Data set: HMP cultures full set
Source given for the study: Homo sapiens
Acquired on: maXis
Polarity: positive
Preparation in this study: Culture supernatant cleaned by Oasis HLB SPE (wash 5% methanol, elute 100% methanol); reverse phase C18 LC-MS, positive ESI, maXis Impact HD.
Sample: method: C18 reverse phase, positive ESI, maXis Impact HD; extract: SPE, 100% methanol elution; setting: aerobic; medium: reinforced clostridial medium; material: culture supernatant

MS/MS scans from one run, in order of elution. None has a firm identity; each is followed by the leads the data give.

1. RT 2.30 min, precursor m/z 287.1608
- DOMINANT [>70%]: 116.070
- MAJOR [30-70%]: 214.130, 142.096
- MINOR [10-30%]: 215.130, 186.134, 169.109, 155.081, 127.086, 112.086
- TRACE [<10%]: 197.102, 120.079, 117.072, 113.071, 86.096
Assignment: Small ions: 116.070 C5H10NO2+, 113.071 C5H9N2O+, 86.096 C5H12N+.

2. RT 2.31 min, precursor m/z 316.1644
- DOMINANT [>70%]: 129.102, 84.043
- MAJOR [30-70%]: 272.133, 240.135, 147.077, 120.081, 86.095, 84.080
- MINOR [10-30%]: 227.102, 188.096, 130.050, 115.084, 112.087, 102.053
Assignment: Small ions: 130.050 C5H8NO3+, 102.053 C4H8NO2+, 86.095 C5H12N+, 84.080 C5H10N+. Possible markers: 86.095 (leucine or isoleucine immonium), 84.080 (lysine or pipecolate immonium).

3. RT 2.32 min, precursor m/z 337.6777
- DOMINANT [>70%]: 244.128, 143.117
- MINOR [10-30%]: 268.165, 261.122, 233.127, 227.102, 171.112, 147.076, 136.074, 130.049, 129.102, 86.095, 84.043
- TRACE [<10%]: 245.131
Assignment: Small ions: 86.095 C5H12N+. Possible markers: 86.095 (leucine or isoleucine immonium).

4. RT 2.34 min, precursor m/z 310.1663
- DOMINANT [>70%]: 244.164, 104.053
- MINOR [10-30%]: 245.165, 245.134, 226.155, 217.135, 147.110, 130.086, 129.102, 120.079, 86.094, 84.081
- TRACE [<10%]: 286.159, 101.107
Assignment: Small ions: 101.107 C5H13N2+, 84.081 C5H10N+. Possible markers: 84.081 (lysine or pipecolate immonium).

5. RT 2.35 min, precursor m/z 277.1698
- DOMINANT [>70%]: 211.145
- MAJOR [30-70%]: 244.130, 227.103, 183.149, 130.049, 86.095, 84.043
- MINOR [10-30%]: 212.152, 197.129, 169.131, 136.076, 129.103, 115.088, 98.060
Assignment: Small ions: 98.060 C5H8NO+, 86.095 C5H12N+. Possible markers: 86.095 (leucine or isoleucine immonium).

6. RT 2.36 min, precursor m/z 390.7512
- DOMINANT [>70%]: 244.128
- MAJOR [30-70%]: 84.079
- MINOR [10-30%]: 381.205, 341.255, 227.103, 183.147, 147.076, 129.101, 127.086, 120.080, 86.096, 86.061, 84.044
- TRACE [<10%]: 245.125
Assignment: Small ions: 86.096 C5H12N+, 84.079 C5H10N+, 84.044 C4H6NO+. Possible markers: 86.096 (leucine or isoleucine immonium), 84.079 (lysine or pipecolate immonium).

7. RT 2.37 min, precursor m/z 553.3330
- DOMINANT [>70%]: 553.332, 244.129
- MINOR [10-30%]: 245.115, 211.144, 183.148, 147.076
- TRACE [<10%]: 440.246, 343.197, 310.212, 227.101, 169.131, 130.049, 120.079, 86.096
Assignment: [M+H]+ of C26H44N6O7; a weak lead is CC(C)CC(N)C(=O)N1CCCC1C(=O)NC(C(=O)N1CCCC1C(=O)NC(CCC(N)=O)C(=O)O)C(C)C or something close to it. Confidence 0.57.
Chance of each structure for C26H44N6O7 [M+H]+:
CC(C)CC(N)C(=O)N1CCCC1C(=O)NC(C(=O)N1CCCC1C(=O)NC(CCC(N)=O)C(=O)O)C(C)C (57%)
CCC(C)C(N)C(=O)N1CCCC1C(=O)NC(C(=O)N1CCCC1C(=O)NC(CCC(N)=O)C(=O)O)C(C)C (in silico) (5%)
other (38%)
Peak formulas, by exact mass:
86.096: C5H12N+
130.049: C5H8NO3+
147.076: C5H11N2O3+
183.148: C10H19N2O+
211.144: C11H19N2O2+
244.129: C10H18N3O4+
310.212: C16H28N3O3+
343.197: C15H27N4O5+
440.246: C20H34N5O6+
553.332: precursor

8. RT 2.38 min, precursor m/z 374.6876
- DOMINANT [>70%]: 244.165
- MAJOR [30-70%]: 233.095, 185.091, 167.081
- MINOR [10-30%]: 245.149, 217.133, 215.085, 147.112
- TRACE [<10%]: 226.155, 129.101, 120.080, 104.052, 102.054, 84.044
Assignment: Small ions: 102.054 C4H8NO2+, 84.044 C4H6NO+.

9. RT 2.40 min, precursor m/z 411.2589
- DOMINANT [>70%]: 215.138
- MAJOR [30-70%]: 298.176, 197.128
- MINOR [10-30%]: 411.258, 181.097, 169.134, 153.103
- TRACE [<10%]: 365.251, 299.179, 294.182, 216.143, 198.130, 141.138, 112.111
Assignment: Likely formula C20H34N4O5 ([M+H]+, ion C20H35N4O5+). Confidence 0.85.
Peak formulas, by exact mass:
112.111: C7H14N+
141.138: C8H17N2+
153.103: C8H13N2O+
169.134: C9H17N2O+
181.097: C9H13N2O2+
197.128: C10H17N2O2+
215.138: C10H19N2O3+
298.176: C14H24N3O4+
365.251: C19H33N4O3+
411.258: precursor

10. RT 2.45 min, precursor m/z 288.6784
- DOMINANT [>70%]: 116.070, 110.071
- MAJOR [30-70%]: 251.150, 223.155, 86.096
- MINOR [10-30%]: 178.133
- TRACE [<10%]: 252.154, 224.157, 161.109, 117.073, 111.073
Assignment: Small ions: 86.096 C5H12N+. Possible markers: 86.096 (leucine or isoleucine immonium).

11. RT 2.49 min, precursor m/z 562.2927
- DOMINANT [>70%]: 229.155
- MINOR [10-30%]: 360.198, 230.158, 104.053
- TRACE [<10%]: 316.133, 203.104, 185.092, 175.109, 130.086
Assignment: Likely formula C24H43N5O8S ([M+H]+, ion C24H44N5O8S+). Confidence 0.90.
Peak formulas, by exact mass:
104.053: C4H10NS+
130.086: C6H12NO2+
185.092: C8H13N2O3+
229.155: C11H21N2O3+

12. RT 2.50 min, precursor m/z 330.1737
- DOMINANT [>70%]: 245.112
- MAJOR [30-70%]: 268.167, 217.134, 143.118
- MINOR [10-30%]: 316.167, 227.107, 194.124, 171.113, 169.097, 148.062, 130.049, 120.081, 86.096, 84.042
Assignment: Small ions: 130.049 C5H8NO3+, 86.096 C5H12N+. Possible markers: 86.096 (leucine or isoleucine immonium).

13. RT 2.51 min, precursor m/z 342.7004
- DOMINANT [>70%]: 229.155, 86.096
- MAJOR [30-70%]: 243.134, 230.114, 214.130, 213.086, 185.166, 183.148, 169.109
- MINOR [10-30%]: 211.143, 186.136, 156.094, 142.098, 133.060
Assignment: Small ions: 86.096 C5H12N+. Possible markers: 86.096 (leucine or isoleucine immonium).

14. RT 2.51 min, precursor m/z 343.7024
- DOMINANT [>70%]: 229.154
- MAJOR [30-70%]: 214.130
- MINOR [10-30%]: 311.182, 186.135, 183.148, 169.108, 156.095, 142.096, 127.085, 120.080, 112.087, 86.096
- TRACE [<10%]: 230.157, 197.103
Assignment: Small ions: 86.096 C5H12N+.

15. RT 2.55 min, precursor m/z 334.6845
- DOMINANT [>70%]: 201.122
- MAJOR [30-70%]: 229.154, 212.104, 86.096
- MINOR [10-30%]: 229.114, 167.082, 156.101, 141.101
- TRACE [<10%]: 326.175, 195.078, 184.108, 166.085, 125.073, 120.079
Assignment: Small ions: 86.096 C5H12N+. Possible markers: 86.096 (leucine or isoleucine immonium).

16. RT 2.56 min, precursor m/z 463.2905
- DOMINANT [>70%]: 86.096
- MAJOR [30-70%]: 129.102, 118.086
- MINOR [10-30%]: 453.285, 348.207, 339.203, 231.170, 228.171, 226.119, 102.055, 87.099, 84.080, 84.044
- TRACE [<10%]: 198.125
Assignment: Small ions: 118.086 C5H12NO2+, 102.055 C4H8NO2+, 86.096 C5H12N+, 84.080 C5H10N+, 84.044 C4H6NO+. Possible markers: 86.096 (leucine or isoleucine immonium), 84.080 (lysine or pipecolate immonium).

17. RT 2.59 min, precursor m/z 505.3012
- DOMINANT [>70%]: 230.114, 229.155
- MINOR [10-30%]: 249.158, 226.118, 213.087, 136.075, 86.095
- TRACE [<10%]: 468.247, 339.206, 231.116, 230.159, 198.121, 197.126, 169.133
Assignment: Likely formula C26H40N4O6 ([M+H]+, ion C26H41N4O6+). Confidence 0.88.
Peak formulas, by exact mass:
86.095: C5H12N+
136.075: C8H10NO+
169.133: C9H17N2O+
197.126: C10H17N2O2+
213.087: C9H13N2O4+
226.118: C10H16N3O3+
229.155: C11H21N2O3+
230.114: C9H16N3O4+
249.158: C14H21N2O2+
339.206: C21H27N2O2+

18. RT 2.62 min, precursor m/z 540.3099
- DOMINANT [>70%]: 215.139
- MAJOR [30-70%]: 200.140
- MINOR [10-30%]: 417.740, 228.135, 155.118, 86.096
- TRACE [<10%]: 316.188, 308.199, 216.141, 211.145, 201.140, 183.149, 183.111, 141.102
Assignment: Small ions: 155.118 C8H15N2O+, 86.096 C5H12N+. Possible markers: 86.096 (leucine or isoleucine immonium).

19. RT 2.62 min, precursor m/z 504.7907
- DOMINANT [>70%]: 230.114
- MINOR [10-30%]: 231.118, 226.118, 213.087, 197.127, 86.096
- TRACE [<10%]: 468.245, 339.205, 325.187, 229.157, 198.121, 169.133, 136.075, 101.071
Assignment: Small ions: 101.071 C4H9N2O+, 86.096 C5H12N+.

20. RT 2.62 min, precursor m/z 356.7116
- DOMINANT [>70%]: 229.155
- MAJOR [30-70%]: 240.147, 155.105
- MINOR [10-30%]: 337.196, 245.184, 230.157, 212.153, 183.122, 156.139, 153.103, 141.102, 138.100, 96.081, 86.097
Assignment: Small ions: 153.103 C8H13N2O+, 96.081 C6H10N+, 86.097 C5H12N+. Possible markers: 86.097 (leucine or isoleucine immonium).

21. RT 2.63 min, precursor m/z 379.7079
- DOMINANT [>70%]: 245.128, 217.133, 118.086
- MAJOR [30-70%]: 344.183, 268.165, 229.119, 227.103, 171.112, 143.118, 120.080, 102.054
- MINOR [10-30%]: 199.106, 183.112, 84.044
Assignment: Small ions: 118.086 C5H12NO2+, 102.054 C4H8NO2+, 84.044 C4H6NO+. Possible markers: 84.044 (glutamate or glutamine fragment).

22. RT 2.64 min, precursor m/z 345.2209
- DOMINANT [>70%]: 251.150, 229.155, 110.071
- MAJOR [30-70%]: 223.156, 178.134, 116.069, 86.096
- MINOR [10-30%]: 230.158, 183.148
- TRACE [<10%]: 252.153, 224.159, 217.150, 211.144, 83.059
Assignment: Likely magnesium adduct ion: MgC13H34N2O5Na+. Confidence 0.51.

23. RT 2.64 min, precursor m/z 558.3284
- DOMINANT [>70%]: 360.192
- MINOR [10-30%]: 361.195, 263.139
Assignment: Likely CC(C)C(N)C(=O)NC(C(=O)N1CCCC1C(=O)N1CCCC1C(=O)NC(Cc1ccccc1)C(=O)O)C(C)C or a close isomer (C29H43N5O6, [M+H]+). Confidence 0.78.
Chance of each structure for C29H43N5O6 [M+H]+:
CC(C)C(N)C(=O)NC(C(=O)N1CCCC1C(=O)N1CCCC1C(=O)NC(Cc1ccccc1)C(=O)O)C(C)C (78%)
other (22%)
Peak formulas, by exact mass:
263.139: C14H19N2O3+
360.192: C19H26N3O4+

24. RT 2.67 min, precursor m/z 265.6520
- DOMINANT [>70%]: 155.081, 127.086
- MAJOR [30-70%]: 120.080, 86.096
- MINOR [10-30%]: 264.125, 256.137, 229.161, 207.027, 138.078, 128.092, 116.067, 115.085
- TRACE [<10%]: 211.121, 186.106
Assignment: Unassigned.

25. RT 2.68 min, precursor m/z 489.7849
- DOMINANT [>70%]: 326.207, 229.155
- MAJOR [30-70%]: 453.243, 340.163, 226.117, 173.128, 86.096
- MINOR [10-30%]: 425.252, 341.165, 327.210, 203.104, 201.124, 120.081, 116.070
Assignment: Small ions: 116.070 C5H10NO2+, 86.096 C5H12N+. Possible markers: 86.096 (leucine or isoleucine immonium).

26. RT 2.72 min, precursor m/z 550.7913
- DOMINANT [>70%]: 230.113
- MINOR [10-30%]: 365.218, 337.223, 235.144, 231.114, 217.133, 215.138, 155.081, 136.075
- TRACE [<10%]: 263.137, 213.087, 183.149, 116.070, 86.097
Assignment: Small ions: 116.070 C5H10NO2+, 86.097 C5H12N+.

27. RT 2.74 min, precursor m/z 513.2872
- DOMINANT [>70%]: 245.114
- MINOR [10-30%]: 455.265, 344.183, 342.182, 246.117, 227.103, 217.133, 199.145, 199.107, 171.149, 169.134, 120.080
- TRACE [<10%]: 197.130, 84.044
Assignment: Small ions: 171.149 C9H19N2O+, 84.044 C4H6NO+.

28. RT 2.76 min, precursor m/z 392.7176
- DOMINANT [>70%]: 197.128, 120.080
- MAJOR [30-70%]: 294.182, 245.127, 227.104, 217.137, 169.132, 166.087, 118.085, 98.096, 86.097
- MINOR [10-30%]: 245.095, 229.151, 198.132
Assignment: Small ions: 166.087 C9H12NO2+, 118.085 C5H12NO2+, 98.096 C6H12N+, 86.097 C5H12N+. Possible markers: 86.097 (leucine or isoleucine immonium).

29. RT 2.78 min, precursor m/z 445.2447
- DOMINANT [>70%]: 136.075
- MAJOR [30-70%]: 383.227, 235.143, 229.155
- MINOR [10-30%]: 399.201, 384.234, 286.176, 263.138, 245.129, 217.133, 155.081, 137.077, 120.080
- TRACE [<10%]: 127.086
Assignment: Precursor loses C2H6O to 399.201. Formula candidates: C23H33N4O5+ (93% of fragment height).
